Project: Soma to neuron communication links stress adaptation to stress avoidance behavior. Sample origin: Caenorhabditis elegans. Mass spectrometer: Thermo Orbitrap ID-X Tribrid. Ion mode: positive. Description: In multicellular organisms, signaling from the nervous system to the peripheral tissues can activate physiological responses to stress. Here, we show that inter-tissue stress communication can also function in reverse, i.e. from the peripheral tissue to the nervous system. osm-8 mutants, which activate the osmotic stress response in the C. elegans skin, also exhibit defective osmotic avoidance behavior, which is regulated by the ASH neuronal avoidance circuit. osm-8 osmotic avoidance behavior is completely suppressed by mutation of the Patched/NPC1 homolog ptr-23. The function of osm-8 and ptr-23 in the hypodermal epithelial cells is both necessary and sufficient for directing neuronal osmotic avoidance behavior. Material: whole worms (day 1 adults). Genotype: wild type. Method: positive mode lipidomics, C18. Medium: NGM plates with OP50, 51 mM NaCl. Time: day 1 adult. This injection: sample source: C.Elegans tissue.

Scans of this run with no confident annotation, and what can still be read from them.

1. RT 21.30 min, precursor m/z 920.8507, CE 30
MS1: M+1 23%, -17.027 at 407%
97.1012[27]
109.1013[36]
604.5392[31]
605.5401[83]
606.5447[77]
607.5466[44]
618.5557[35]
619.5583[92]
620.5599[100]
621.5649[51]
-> Small ions: 109.1013 C8H13+, 97.1012 C7H13+. No confident formula. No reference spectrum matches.

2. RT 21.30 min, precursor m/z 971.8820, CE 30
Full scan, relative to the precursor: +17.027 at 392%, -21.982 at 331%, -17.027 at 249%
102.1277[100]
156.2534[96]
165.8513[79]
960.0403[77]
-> Ion formula C62H116NO6+; adduct and structure open. The selected precursor is its M+1 isotope peak.

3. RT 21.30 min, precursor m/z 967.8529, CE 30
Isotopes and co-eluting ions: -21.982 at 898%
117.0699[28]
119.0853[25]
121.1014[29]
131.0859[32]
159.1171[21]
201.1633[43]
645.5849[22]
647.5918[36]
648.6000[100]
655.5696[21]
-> Ion formula probably C62H112NO6+. The selected precursor is its M+1 isotope peak. Confidence 0.81.

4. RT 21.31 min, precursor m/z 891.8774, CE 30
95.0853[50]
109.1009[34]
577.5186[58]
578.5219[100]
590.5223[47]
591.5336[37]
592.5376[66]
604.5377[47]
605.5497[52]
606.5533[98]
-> Small ions: 109.1009 C8H13+, 95.0853 C7H11+. No confident formula. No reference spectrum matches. The spectrum may be mixed.

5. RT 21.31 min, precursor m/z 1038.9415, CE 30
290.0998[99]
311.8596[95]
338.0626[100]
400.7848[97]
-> Ion formula probably C67H124NO6+. A better scan would help confirm this.

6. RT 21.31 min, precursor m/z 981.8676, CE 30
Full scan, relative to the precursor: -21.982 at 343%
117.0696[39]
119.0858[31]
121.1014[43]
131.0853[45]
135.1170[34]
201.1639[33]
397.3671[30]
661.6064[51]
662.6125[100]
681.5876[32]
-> Ion formula probably C63H114NO6+. The selected precursor is its M+1 isotope peak. Confidence 0.82.

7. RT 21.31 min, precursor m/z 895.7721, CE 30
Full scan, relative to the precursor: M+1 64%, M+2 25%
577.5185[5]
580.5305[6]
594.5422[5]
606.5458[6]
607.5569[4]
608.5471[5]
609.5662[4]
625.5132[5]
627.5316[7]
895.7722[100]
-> Ion formula C56H104NaO6+; adduct and structure open. A better scan would help confirm this.

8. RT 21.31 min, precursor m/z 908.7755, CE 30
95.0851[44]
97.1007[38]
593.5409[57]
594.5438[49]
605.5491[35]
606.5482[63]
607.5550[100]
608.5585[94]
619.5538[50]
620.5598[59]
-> Ion formula probably C57H104NaO6+. The selected precursor is its M+1 isotope peak. The spectrum may be mixed.
